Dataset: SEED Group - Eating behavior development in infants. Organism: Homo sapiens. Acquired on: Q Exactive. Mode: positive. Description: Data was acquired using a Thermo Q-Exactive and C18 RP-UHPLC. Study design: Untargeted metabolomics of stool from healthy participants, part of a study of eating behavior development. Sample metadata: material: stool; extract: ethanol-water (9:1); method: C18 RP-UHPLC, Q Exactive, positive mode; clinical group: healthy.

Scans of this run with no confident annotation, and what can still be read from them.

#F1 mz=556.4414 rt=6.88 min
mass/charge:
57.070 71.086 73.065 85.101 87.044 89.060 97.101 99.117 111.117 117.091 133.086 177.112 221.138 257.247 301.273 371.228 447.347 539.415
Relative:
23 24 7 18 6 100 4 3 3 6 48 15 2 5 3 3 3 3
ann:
[C4H9+] [C5H11+] [C4H9O+] [C6H13+] [C4H7O2+] [C4H9O2+] - - - [C6H13O2+] - [C8H17O4+] - [C16H33O2+] - - - -
Annotation: [M+NH4]+ of C28H58O9; probably Octaethylene glycol monododecyl ether, CCCCCCCCCCCCOCCOCCOCCOCCOCCOCCOCCOCCO or a near isomer. (p = 0.74).
Structure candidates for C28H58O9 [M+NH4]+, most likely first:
Octaethylene glycol monododecyl ether, CCCCCCCCCCCCOCCOCCOCCOCCOCCOCCOCCOCCO 74%
none of these 26%

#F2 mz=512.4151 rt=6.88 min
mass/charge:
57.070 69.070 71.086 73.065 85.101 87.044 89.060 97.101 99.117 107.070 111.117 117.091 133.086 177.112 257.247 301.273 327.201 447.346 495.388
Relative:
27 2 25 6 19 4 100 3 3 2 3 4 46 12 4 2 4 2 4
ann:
[C4H9+] - [C5H11+] [C4H9O+] [C6H13+] [C4H7O2+] [C4H9O2+] - - - - [C6H13O2+] - [C8H17O4+] [C16H33O2+] - [C14H31O8+] - [C26H55O8+ loss of NH3]
Annotation: [M+NH4]+ of C26H54O8; a weak lead is Dodecylheptaglycol, CCCCCCCCCCCCOCCOCCOCCOCCOCCOCCOCCO or something close to it. Class: Organooxygen compounds. (p = 0.54).
Structure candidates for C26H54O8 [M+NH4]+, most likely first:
Dodecylheptaglycol, CCCCCCCCCCCCOCCOCCOCCOCCOCCOCCOCCO 54%
none of these 46%

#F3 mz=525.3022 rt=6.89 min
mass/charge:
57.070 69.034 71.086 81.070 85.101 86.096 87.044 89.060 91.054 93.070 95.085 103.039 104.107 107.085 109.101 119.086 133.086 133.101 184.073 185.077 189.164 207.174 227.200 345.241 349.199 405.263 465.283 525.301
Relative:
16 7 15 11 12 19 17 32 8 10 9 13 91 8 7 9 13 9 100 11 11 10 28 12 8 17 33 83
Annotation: Precursor loses C2H4O2 to 465.283, C6H12O6 to 345.241. Fragments with one fitting formula: 119.086 C9H11+, 109.101 C8H13+, 107.085 C8H11+, 104.107 C5H14NO+, 103.039 C4H7O3+, 95.085 C7H11+, 93.070 C7H9+, 91.054 C7H7+, 89.060 C4H9O2+, 87.044 C4H7O2+, 86.096 C5H12N+, 85.101 C6H13+, 81.070 C6H9+, 71.086 C5H11+, 57.070 C4H9+. Commonly read as 104.107 (choline), 89.060 (polyethylene glycol unit), though other structures fit. Formula: undetermined. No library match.

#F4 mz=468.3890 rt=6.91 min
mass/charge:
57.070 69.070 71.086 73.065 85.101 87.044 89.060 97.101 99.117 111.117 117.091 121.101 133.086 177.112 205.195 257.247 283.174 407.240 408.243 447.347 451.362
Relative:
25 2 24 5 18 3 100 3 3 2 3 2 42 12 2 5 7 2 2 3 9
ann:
[C4H9+] - [C5H11+] [C4H9O+] [C6H13+] - - - - - - - - - - [C16H33O2+] [C12H27O7+] - - - [C24H51O7+ loss of NH3]
Annotation: [M+NH4]+ of C24H50O7; a weak lead is Hexaethylene glycol monododecyl ether, CCCCCCCCCCCCOCCOCCOCCOCCOCCOCCO or something close to it. Class: Organooxygen compounds. (p = 0.57).
Structure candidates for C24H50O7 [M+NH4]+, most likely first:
Hexaethylene glycol monododecyl ether, CCCCCCCCCCCCOCCOCCOCCOCCOCCOCCO 57%
none of these 43%

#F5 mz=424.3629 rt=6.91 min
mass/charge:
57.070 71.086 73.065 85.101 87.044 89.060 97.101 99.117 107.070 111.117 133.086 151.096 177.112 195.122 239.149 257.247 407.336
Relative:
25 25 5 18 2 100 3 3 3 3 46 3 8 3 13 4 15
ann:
[C4H9+] [C5H11+] [C4H9O+] [C6H13+] - - - - - - - - - - [C10H23O6+] - [C22H47O6+ loss of NH3]
Annotation: [M+NH4]+ of C22H46O6; a weak lead is Laureth-5, CCCCCCCCCCCCOCCOCCOCCOCCOCCO or something close to it. Class: Organooxygen compounds. (p = 0.69).
Structure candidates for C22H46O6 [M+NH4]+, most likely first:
Laureth-5, CCCCCCCCCCCCOCCOCCOCCOCCOCCO 69%
CCCCCC(C)CCCCCOCCOCCOCCOCCOCCO 7%
CCCCCCCCC(C)CCOCCOCCOCCOCCOCCO 6%
CCCCCCC(C)CCCCOCCOCCOCCOCCOCCO 3%
none of these 15%

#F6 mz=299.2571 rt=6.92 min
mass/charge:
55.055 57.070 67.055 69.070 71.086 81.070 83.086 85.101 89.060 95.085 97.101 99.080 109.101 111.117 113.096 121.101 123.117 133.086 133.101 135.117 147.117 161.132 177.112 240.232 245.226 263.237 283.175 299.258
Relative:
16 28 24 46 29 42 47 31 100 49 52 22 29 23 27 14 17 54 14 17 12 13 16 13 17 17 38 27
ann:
[C4H7+] [C4H9+] [C5H7+] [C5H9+] [C5H11+] [C6H9+] [C6H11+] [C6H13+] - [C7H11+] [C7H13+] [C6H11O+] [C8H13+] [C8H15+] [C7H13O+] [C9H13+] [C9H15+] - - [C10H15+] [C11H15+] [C12H17+] - - [C18H29+ loss of 3 H2O] [C18H31O+ loss of 2 H2O] - [C18H35O3+ (precursor)]
Annotation: Ion C18H35O3+, likely [M+H]+ of C18H34O3; structure open. (p = 0.78).
Structure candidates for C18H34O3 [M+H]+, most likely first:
FA 18:1+1O, CCCCCCCCC1OC1CCCCCCCC(=O)O 6%
10-Oxooctadecanoic acid, CCCCCCCCC(=O)CCCCCCCCC(=O)O 4%
none of these 90%

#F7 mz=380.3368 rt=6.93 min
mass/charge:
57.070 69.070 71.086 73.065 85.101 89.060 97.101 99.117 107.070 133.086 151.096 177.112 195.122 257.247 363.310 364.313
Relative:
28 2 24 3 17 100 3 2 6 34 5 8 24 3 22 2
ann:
[C4H9+] - [C5H11+] - [C6H13+] - - - [C4H11O3+] - [C6H15O4+] - [C8H19O5+] - [C20H43O5+ loss of NH3] -
Annotation: [M+NH4]+ of C20H42O5; probably 3,6,9,12-Tetraoxatetracosan-1-ol, CCCCCCCCCCCCOCCOCCOCCOCCO or a near isomer. (p = 0.80).
Structure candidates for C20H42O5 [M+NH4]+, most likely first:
3,6,9,12-Tetraoxatetracosan-1-ol, CCCCCCCCCCCCOCCOCCOCCOCCO 80%
2-[2-[2-[2-(5-methylundecoxy)ethoxy]ethoxy]ethoxy]ethanol, CCCCCCC(C)CCCCOCCOCCOCCOCCO 5%
none of these 15%

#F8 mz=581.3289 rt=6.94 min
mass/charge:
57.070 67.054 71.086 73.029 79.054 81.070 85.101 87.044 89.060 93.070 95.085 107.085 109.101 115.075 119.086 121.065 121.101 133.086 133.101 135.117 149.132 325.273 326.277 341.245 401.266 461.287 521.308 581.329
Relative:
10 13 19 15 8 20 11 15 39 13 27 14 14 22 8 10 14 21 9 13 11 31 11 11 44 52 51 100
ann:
[C4H9+] [C5H7+] [C5H11+] [C3H5O2+] [C6H7+] [C6H9+] [C6H13+] [C4H7O2+] [C4H9O2+] [C7H9+] [C7H11+] [C8H11+] [C8H13+] [C6H11O2+] [C9H11+] [C8H9O+] [C9H13+] - - [C10H15+] [C11H17+] [C20H37O3+] - [C21H34NaO2+] [C23H38NaO4+] - [C27H46NaO8+ loss of C2H4O2] [C29H50NaO10+ (precursor)]
Annotation: Best ion formula, uncertain: C29H50NaO10+. This ion alone may not settle the call. (p = 0.75)

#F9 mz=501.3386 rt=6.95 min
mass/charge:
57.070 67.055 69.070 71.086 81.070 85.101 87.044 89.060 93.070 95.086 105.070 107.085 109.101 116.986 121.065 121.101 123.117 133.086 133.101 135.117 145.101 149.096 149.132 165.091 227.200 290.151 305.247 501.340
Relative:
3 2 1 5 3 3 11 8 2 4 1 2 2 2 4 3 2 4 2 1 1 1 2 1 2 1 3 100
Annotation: Fragments with one fitting formula: 149.132 C11H17+, 145.101 C11H13+, 135.117 C10H15+, 123.117 C9H15+, 121.101 C9H13+, 109.101 C8H13+, 107.085 C8H11+, 105.070 C8H9+, 95.086 C7H11+, 93.070 C7H9+, 89.060 C4H9O2+, 87.044 C4H7O2+, 85.101 C6H13+, 81.070 C6H9+, 71.086 C5H11+, 69.070 C5H9+, 67.055 C5H7+, 57.070 C4H9+. Commonly read as 89.060 (polyethylene glycol unit), though other structures fit. Formula: undetermined. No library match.

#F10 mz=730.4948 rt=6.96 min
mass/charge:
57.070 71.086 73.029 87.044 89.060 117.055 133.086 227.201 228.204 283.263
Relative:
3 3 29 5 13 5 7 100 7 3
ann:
- - [C3H5O2+] [C4H7O2+] [C4H9O2+] [C5H9O3+] - [C14H27O2+] - -
Annotation: [M+NH4]+ of C35H68O14; a weak lead is CCCCCCCCCCCC(=O)OCCOCCOCCOCCOCCOCCOCCOCCOCCOCCOCCC(=O)O or something close to it. (p = 0.51).
Structure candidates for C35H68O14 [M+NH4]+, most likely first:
CCCCCCCCCCCC(=O)OCCOCCOCCOCCOCCOCCOCCOCCOCCOCCOCCC(=O)O 35%
CCCCCCCCCCCC(=O)OCCOCCOCCOCCOCCOCCOCCOCCOCCOCCOCC(=O)OC 18%
none of these 47%

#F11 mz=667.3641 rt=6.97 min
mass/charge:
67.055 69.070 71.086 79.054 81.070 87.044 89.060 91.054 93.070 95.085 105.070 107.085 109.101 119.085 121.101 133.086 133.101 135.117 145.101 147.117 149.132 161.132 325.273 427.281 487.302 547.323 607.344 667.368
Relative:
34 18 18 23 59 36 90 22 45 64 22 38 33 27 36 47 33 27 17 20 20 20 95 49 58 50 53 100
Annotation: Precursor loses C2H4O2 to 607.344, C6H12O6 to 487.302. Fragments with one fitting formula: 161.132 C12H17+, 149.132 C11H17+, 147.117 C11H15+, 145.101 C11H13+, 135.117 C10H15+, 121.101 C9H13+, 119.085 C9H11+, 109.101 C8H13+, 107.085 C8H11+, 105.070 C8H9+, 95.085 C7H11+, 93.070 C7H9+, 91.054 C7H7+, 89.060 C4H9O2+, 87.044 C4H7O2+, 81.070 C6H9+, 79.054 C6H7+, 71.086 C5H11+, 69.070 C5H9+, 67.055 C5H7+. Commonly read as 91.054 (benzyl or tropylium), 89.060 (polyethylene glycol unit), though other structures fit. Formula: undetermined. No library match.

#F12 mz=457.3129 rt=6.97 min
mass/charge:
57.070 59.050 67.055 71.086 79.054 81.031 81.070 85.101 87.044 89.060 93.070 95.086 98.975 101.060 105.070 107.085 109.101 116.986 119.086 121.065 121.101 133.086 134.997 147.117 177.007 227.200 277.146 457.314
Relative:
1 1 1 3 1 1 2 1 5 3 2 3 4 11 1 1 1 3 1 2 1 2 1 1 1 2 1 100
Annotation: Fragments with one fitting formula: 147.117 C11H15+, 121.101 C9H13+, 119.086 C9H11+, 109.101 C8H13+, 107.085 C8H11+, 105.070 C8H9+, 95.086 C7H11+, 93.070 C7H9+, 89.060 C4H9O2+, 87.044 C4H7O2+, 85.101 C6H13+, 81.070 C6H9+, 79.054 C6H7+, 71.086 C5H11+, 67.055 C5H7+, 59.050 C3H7O+, 57.070 C4H9+. Commonly read as 89.060 (polyethylene glycol unit), though other structures fit. Formula: undetermined. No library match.

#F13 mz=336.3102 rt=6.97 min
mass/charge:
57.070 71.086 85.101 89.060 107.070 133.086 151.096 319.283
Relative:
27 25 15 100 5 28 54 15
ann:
[C4H9+] [C5H11+] [C6H13+] - [C4H11O3+] - [C6H15O4+] [C18H39O4+ loss of NH3]
Annotation: [M+NH4]+ of C18H38O4; probably Triethylene Glycol Monododecyl Ether, CCCCCCCCCCCCOCCOCCOCCO or a near isomer. Class: Organooxygen compounds. (p = 0.79).
Structure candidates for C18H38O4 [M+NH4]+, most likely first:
Triethylene Glycol Monododecyl Ether, CCCCCCCCCCCCOCCOCCOCCO 79%
2-[2-[2-(10-methylundecoxy)ethoxy]ethoxy]ethanol, CC(C)CCCCCCCCCOCCOCCOCCO 3%
none of these 18%

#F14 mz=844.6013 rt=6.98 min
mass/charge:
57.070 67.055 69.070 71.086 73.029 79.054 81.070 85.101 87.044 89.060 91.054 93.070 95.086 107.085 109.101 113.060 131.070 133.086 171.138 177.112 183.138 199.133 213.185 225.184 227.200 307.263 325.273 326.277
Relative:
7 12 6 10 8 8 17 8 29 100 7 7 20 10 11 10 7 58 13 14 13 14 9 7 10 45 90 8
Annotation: Fragments with one fitting formula: 109.101 C8H13+, 107.085 C8H11+, 95.086 C7H11+, 93.070 C7H9+, 91.054 C7H7+, 89.060 C4H9O2+, 87.044 C4H7O2+, 85.101 C6H13+, 81.070 C6H9+, 79.054 C6H7+, 73.029 C3H5O2+, 71.086 C5H11+, 69.070 C5H9+, 67.055 C5H7+, 57.070 C4H9+. Commonly read as 89.060 (polyethylene glycol unit), though other structures fit. Formula: undetermined. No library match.

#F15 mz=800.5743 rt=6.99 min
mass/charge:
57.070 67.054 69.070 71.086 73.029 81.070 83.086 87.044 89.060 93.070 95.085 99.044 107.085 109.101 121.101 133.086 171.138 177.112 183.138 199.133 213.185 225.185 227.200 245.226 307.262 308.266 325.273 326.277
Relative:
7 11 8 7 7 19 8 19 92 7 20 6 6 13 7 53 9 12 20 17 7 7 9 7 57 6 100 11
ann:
[C4H9+] [C5H7+] [C5H9+] [C5H11+] [C3H5O2+] [C6H9+] [C6H11+] [C4H7O2+] [C4H9O2+] [C7H9+] [C7H11+] [C5H7O2+] [C8H11+] [C8H13+] [C9H13+] - [C10H19O2+] [C8H17O4+] [C11H19O2+] [C11H19O3+] [C13H25O2+] [C14H25O2+] [C14H27O2+] [C18H29+] [C20H35O2+] - [C20H37O3+] -
Annotation: Best ion formula, uncertain: C40H82NO14+. (p = 0.58).
Structure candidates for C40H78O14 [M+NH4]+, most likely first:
CCCCCCC(O)CC=CCCCCCCCC(=O)OCCOCCOCCOCCOCCOCCOCCOCCOCCOCCOCCO (in silico) 19%
none of these 81%

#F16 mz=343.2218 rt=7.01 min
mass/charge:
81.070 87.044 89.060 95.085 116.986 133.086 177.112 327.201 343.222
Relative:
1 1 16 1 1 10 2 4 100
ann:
[C6H9+] [C4H7O2+] - [C7H11+] - - - - [C20H32NaO3+ (precursor)]
Annotation: Ion C20H32NaO3+, likely [M+Na]+ of C20H32O3; structure open. (p = 0.74)

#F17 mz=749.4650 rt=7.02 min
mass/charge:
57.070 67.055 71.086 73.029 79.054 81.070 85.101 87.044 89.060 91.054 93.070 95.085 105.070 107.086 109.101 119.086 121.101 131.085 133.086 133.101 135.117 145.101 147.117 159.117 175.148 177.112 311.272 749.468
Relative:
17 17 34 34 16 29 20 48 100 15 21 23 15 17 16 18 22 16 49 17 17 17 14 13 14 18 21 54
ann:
[C4H9+] [C5H7+] [C5H11+] [C3H5O2+] [C6H7+] [C6H9+] [C6H13+] [C4H7O2+] [C4H9O2+] [C7H7+] [C7H9+] [C7H11+] [C8H9+] [C8H11+] [C8H13+] [C9H11+] [C9H13+] [C10H11+] - - [C10H15+] [C11H13+] [C11H15+] [C12H15+] [C13H19+] [C8H17O4+] - [C36H70NaO14+ (precursor)]
Annotation: Ion C36H70NaO14+, likely [M+Na]+ of C36H70O14; structure open. This ion alone may not settle the call. (p = 0.80)

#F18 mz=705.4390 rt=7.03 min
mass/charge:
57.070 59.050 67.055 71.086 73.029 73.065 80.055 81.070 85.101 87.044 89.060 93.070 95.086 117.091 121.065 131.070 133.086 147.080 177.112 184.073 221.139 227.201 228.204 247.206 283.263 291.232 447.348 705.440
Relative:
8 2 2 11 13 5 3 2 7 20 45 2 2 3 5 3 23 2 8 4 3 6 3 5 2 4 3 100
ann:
[C4H9+] [C3H7O+] [C5H7+] [C5H11+] [C3H5O2+] [C4H9O+] - [C6H9+] [C6H13+] [C4H7O2+] [C4H9O2+] [C7H9+] [C7H11+] [C6H13O2+] [C8H9O+] [C6H11O3+] - [C10H11O+] [C8H17O4+] - [C10H21O5+] [C14H27O2+] - [C17H27O+] [C18H35O2+] [C19H31O2+] - [C34H66NaO13+ (precursor)]
Annotation: Best ion formula, uncertain: C34H66NaO13+. This scan alone may not settle the call. (p = 0.80).
Structure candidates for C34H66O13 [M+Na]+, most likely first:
CCCCCCCCCCCCCC(=O)OCCOCCOCCOCCOCCOCCOCCOCCOCCOCC(=O)O (in silico) 7%
CCCCCCCCCCCC(=O)OCCOCCOCCOCCOCCOCCOCCOCCOCCOCCOC(C)=O 3%
none of these 90%

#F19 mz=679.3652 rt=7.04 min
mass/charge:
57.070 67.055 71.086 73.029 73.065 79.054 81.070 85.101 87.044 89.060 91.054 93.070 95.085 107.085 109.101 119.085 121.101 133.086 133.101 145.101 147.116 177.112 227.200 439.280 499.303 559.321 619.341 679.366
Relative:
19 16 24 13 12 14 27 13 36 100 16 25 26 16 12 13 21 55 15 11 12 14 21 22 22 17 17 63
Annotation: Precursor loses C6H12O6 to 499.303. Fragments with one fitting formula: 147.116 C11H15+, 145.101 C11H13+, 121.101 C9H13+, 119.085 C9H11+, 109.101 C8H13+, 107.085 C8H11+, 95.085 C7H11+, 93.070 C7H9+, 91.054 C7H7+, 89.060 C4H9O2+, 87.044 C4H7O2+, 85.101 C6H13+, 81.070 C6H9+, 79.054 C6H7+, 73.029 C3H5O2+, 71.086 C5H11+, 67.055 C5H7+, 57.070 C4H9+. Commonly read as 91.054 (benzyl or tropylium), 89.060 (polyethylene glycol unit), though other structures fit. Formula: undetermined. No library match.
